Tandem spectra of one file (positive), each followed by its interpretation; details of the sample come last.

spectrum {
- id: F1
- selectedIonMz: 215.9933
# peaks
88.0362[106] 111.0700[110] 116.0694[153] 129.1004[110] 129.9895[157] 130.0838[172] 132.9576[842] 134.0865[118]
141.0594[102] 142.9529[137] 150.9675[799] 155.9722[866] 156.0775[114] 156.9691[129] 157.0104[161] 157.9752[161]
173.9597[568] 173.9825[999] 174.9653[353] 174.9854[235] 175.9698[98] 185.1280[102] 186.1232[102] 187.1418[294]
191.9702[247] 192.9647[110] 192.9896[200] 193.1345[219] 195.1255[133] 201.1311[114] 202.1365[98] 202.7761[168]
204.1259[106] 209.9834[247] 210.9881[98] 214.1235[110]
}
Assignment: Reads as inorganic or metal-containing ion. A better scan would help confirm this. Estimated probability 0.76. Retention 1.0 min.

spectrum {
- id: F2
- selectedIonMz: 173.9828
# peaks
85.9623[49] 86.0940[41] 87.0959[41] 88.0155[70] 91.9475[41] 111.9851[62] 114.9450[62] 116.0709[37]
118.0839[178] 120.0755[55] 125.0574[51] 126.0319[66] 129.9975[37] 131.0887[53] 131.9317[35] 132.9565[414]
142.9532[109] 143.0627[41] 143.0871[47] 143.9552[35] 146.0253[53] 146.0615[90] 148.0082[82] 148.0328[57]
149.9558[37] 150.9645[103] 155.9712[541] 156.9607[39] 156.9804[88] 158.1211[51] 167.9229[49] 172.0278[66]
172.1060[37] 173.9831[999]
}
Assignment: Tentative composition C3H3ClFN3NaO+. A better scan would help confirm this. Estimated probability 0.57. Retention 1.0 min.

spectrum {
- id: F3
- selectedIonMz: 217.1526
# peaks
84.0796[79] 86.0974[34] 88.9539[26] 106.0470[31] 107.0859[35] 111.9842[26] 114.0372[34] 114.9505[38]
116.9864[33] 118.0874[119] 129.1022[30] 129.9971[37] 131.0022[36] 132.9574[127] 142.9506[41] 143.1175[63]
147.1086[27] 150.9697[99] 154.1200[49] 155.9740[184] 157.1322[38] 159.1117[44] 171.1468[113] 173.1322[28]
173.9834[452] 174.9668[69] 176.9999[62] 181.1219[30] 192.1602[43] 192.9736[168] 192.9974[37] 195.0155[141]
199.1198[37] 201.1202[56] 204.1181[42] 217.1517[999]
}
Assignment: The ion is C10H21N2O3+. A better scan would help confirm this. Retention 1.0 min.

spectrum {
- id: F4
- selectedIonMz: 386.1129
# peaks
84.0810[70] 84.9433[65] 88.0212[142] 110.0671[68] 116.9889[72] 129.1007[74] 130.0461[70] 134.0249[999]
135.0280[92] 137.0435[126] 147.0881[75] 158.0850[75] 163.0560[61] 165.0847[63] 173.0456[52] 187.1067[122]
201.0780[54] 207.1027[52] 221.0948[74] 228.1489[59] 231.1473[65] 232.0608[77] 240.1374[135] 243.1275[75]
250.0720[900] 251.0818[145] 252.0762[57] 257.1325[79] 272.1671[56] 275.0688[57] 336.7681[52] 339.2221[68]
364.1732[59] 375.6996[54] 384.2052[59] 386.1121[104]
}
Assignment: [M+H]+ of C14H19N5O6S, probably NC(CCSCC1OC(n2cnc3c(O)ncnc32)C(O)C1O)C(=O)O. Estimated probability 0.72. Retention 1.0 min.
Candidates for C14H19N5O6S [M+H]+, with the chance of each: NC(CCSCC1OC(n2cnc3c(O)ncnc32)C(O)C1O)C(=O)O (0.72); something else (0.28)

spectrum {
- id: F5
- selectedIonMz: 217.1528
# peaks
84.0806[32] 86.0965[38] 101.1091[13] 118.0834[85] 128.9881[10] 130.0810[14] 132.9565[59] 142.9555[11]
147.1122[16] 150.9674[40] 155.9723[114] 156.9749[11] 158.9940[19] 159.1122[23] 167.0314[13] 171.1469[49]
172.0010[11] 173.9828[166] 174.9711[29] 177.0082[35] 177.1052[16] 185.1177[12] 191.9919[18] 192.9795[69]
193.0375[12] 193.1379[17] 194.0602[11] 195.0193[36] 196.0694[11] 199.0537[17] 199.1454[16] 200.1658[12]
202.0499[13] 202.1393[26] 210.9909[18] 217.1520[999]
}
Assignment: The ion is C10H21N2O3+. A better scan would help confirm this. Retention 1.0 min.

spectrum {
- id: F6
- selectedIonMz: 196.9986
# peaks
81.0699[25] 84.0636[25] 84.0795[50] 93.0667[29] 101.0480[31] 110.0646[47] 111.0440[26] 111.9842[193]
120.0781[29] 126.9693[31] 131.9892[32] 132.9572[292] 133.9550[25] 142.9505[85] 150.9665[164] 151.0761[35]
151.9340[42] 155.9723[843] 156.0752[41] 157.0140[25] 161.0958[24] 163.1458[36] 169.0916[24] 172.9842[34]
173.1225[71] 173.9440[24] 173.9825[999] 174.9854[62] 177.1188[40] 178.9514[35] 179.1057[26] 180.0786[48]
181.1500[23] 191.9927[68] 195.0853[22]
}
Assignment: Reads as inorganic or metal-containing ion. Estimated probability 0.80. Retention 1.0 min.

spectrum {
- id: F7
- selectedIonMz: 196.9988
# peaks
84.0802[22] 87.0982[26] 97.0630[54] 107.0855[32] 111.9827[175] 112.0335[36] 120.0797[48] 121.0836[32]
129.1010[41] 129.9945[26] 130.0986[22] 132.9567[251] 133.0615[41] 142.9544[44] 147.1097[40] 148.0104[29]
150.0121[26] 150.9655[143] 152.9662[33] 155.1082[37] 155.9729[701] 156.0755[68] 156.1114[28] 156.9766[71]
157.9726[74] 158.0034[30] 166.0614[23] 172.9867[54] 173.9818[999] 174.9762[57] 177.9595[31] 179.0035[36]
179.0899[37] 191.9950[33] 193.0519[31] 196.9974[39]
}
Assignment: Reads as inorganic or metal-containing ion. Estimated probability 0.80. Retention 1.1 min.

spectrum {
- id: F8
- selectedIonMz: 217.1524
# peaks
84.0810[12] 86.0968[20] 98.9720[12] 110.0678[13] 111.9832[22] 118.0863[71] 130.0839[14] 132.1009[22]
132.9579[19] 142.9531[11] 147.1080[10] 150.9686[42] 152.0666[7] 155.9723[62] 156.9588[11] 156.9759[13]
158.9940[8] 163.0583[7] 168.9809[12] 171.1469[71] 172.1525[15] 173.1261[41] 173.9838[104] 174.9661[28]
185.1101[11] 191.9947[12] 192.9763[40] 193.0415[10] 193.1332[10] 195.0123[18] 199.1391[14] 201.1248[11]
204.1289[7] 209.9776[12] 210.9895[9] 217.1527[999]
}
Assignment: Tentative composition C10H21N2O3+. Retention 1.1 min.

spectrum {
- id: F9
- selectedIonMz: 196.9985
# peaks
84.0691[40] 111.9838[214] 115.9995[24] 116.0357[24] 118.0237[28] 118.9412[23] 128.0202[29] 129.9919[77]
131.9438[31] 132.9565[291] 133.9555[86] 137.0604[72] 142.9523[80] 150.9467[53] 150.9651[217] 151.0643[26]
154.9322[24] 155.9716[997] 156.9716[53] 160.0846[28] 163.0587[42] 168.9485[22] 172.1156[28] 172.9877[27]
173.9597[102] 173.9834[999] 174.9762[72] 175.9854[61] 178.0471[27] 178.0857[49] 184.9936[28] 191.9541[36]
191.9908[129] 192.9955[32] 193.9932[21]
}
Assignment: Reads as inorganic or metal-containing ion. Estimated probability 0.80. Retention 1.1 min.

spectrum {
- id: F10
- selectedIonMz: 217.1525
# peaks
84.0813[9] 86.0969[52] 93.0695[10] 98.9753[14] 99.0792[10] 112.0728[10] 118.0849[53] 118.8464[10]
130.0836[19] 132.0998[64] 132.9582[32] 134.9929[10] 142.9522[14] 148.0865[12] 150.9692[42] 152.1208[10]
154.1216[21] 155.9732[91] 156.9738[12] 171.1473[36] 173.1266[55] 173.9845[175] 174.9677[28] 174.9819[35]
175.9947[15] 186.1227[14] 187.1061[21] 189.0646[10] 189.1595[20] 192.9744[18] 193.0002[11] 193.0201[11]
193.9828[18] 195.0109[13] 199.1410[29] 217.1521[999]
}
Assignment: Tentative composition C10H21N2O3+. A better scan would help confirm this. Retention 1.1 min.

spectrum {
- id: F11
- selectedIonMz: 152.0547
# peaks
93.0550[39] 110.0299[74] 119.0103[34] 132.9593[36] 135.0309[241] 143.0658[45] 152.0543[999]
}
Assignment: Tentative composition C4H10NO5+. A better scan would help confirm this. Retention 1.1 min.

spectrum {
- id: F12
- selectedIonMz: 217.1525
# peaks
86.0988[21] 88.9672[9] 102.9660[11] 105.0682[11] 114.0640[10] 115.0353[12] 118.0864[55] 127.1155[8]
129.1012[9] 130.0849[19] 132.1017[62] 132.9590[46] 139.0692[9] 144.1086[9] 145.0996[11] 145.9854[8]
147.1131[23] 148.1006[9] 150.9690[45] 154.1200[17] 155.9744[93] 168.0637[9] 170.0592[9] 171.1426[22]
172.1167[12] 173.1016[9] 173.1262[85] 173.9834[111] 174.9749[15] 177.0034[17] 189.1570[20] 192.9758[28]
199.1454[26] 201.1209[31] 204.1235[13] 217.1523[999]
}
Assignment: Tentative composition C10H21N2O3+. A better scan would help confirm this. Retention 1.1 min.

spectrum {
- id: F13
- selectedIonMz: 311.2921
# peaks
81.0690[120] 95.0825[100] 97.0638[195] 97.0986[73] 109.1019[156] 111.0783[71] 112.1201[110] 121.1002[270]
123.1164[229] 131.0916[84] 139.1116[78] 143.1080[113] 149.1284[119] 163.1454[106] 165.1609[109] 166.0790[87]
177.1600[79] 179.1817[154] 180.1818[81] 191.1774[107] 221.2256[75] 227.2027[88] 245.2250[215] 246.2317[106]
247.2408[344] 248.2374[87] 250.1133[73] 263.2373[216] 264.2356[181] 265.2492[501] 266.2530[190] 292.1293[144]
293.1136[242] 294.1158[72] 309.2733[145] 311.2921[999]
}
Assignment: Ion C20H39O2+, likely [M+H]+ of C20H38O2; structure open. Retention 1.1 min.

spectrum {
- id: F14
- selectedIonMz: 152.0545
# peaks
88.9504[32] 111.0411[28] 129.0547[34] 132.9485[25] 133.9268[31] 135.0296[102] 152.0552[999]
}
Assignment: Tentative composition C4H10NO5+. A better scan would help confirm this. Retention 1.1 min.

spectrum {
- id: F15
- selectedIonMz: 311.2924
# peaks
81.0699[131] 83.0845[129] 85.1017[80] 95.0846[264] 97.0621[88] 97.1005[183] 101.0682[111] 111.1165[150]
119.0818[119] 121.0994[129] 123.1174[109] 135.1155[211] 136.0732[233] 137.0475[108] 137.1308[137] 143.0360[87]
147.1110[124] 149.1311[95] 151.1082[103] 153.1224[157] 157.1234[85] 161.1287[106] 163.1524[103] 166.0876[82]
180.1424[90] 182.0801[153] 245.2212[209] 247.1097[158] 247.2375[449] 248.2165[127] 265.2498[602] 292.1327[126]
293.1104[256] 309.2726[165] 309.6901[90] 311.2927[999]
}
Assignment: Ion C20H39O2+, likely [M+H]+ of C20H38O2; structure open. Retention 1.1 min.

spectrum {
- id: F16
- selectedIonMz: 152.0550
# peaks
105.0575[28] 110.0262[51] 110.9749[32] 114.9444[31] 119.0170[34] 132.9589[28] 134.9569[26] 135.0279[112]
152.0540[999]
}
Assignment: Tentative composition C4H10NO5+. Retention 1.1 min.

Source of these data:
Species: Mus musculus
Acquired on: maXis
Study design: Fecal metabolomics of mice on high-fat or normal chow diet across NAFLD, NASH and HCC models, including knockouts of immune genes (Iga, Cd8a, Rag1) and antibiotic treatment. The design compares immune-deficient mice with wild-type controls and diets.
Time: 6 months
Treatment: normal chow diet
Material: feces
Method: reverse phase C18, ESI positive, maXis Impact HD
Genotype: wild type
Extract: ethanol-water (9:1)
Strain: C57Bl/6
Antibiotics: none
Data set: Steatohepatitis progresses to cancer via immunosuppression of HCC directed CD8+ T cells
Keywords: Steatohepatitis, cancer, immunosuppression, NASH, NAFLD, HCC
